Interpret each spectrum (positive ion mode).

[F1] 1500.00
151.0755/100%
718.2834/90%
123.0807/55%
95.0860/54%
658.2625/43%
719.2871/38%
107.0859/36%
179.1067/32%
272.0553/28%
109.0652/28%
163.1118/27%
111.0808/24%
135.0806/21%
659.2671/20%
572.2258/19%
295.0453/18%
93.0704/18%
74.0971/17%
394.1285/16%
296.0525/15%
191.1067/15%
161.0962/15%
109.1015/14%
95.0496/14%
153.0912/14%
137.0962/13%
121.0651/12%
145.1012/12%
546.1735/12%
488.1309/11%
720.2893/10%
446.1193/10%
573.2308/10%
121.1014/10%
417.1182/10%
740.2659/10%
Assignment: Small ions: 163.1118 C11H15O+, 145.1012 C11H13+, 137.0962 C9H13O+, 135.0806 C9H11O+, 123.0807 C8H11O+, 121.1014 C9H13+, 121.0651 C8H9O+, 111.0808 C7H11O+, 109.1015 C8H13+, 109.0652 C7H9O+, 107.0859 C8H11+, 95.0860 C7H11+, 95.0496 C6H7O+, 93.0704 C7H9+, 74.0971 C4H12N+. No formula scored well. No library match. Eluted at 599 s.

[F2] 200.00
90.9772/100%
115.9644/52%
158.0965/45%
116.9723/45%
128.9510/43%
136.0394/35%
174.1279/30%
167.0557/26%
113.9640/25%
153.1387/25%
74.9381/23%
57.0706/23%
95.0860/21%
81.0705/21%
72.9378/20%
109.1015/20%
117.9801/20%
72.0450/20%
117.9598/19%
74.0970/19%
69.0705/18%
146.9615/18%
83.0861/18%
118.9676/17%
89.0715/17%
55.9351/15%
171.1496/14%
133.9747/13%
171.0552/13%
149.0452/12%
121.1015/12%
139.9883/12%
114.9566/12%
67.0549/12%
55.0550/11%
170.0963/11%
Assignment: No formula scored well. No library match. Eluted at 599 s.

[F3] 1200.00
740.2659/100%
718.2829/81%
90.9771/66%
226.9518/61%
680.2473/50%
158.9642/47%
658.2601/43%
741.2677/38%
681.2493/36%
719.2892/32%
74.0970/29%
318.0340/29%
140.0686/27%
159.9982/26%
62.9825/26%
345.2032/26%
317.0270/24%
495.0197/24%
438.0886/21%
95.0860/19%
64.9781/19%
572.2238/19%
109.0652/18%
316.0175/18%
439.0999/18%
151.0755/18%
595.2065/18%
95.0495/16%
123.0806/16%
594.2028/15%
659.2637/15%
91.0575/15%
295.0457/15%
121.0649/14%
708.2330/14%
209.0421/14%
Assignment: Small ions: 123.0806 C8H11O+, 121.0649 C8H9O+, 109.0652 C7H9O+, 95.0860 C7H11+, 95.0495 C6H7O+, 74.0970 C4H12N+. No formula scored well. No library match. Eluted at 599 s.

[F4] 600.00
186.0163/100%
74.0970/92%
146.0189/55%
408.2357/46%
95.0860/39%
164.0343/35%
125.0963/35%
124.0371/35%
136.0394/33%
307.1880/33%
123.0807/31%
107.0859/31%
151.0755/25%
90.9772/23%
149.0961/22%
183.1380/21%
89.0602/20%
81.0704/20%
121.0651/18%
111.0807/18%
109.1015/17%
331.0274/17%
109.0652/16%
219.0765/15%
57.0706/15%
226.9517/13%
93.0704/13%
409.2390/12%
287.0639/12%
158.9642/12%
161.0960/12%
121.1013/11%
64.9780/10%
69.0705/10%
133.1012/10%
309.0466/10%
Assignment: Small ions: 149.0961 C10H13O+, 133.1012 C10H13+, 125.0963 C8H13O+, 123.0807 C8H11O+, 121.1013 C9H13+, 121.0651 C8H9O+, 111.0807 C7H11O+, 109.1015 C8H13+, 109.0652 C7H9O+, 107.0859 C8H11+, 95.0860 C7H11+, 93.0704 C7H9+, 89.0602 C4H9O2+, 81.0704 C6H9+, 74.0970 C4H12N+, 69.0705 C5H9+. Possible markers: 89.0602 (polyethylene glycol unit). No formula scored well. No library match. Eluted at 600 s.

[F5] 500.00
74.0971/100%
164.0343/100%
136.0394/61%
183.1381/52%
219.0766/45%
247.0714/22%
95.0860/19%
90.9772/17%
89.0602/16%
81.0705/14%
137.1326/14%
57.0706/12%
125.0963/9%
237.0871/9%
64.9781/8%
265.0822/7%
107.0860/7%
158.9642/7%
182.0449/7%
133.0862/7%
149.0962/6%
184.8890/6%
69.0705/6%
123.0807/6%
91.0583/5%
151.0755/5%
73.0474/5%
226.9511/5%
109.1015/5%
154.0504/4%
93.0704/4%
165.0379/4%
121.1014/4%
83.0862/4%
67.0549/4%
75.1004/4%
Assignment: Small ions: 149.0962 C10H13O+, 137.1326 C10H17+, 133.0862 C6H13O3+, 125.0963 C8H13O+, 123.0807 C8H11O+, 107.0860 C8H11+, 95.0860 C7H11+, 89.0602 C4H9O2+, 81.0705 C6H9+, 74.0971 C4H12N+, 69.0705 C5H9+. Possible markers: 89.0602 (polyethylene glycol unit). No formula scored well. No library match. Eluted at 600 s.

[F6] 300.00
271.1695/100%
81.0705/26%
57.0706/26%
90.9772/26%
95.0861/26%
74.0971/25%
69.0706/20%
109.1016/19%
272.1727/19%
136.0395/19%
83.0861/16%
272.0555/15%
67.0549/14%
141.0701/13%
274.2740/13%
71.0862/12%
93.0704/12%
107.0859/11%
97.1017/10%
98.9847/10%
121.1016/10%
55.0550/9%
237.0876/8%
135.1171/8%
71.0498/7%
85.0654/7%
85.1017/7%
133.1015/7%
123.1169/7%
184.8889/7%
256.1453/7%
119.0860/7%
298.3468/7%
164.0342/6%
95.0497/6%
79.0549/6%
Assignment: Small ions: 97.1017 C7H13+, 95.0861 C7H11+, 95.0497 C6H7O+, 93.0704 C7H9+, 85.1017 C6H13+, 85.0654 C5H9O+, 83.0861 C6H11+, 81.0705 C6H9+, 74.0971 C4H12N+, 71.0862 C5H11+, 71.0498 C4H7O+. No formula scored well. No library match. Eluted at 600 s.

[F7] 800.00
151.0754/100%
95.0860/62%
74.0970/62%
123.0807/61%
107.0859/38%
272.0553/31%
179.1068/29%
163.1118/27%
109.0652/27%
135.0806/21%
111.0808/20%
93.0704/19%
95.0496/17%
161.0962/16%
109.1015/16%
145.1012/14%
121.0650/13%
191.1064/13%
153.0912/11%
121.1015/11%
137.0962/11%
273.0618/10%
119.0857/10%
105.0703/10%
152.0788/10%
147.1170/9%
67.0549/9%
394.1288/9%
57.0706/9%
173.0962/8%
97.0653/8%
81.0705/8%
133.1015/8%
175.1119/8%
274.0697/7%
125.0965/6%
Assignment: Small ions: 163.1118 C11H15O+, 147.1170 C11H15+, 145.1012 C11H13+, 137.0962 C9H13O+, 135.0806 C9H11O+, 133.1015 C10H13+, 125.0965 C8H13O+, 123.0807 C8H11O+, 121.1015 C9H13+, 121.0650 C8H9O+, 119.0857 C9H11+, 111.0808 C7H11O+, 109.1015 C8H13+, 109.0652 C7H9O+, 107.0859 C8H11+, 105.0703 C8H9+, 97.0653 C6H9O+, 95.0860 C7H11+, 95.0496 C6H7O+, 93.0704 C7H9+, 81.0705 C6H9+, 74.0970 C4H12N+. No formula scored well. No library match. Eluted at 598 s.

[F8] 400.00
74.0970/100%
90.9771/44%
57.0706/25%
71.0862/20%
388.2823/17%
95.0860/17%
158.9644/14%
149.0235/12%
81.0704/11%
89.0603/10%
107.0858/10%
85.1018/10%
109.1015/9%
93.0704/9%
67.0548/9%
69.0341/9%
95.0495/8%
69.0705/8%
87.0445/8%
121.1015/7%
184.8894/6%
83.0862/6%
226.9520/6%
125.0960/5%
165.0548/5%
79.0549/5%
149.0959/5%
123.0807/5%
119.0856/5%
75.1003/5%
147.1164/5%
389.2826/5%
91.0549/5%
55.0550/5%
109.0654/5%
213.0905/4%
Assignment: Small ions: 149.0959 C10H13O+, 125.0960 C8H13O+, 121.1015 C9H13+, 109.1015 C8H13+, 107.0858 C8H11+, 95.0860 C7H11+, 95.0495 C6H7O+, 93.0704 C7H9+, 89.0603 C4H9O2+, 87.0445 C4H7O2+, 85.1018 C6H13+, 83.0862 C6H11+, 81.0704 C6H9+, 79.0549 C6H7+, 74.0970 C4H12N+, 71.0862 C5H11+, 69.0705 C5H9+, 69.0341 C4H5O+, 67.0548 C5H7+. No formula scored well. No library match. Eluted at 600 s.

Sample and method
Instrument: Q Exactive HF
Preparation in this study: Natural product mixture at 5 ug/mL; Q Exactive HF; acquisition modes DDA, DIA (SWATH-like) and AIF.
Method: data-independent acquisition (DIA/SWATH), Q Exactive HF
Material: mixture of natural product standards
Dose: 5 ug/mL
Run type: standard
Dataset: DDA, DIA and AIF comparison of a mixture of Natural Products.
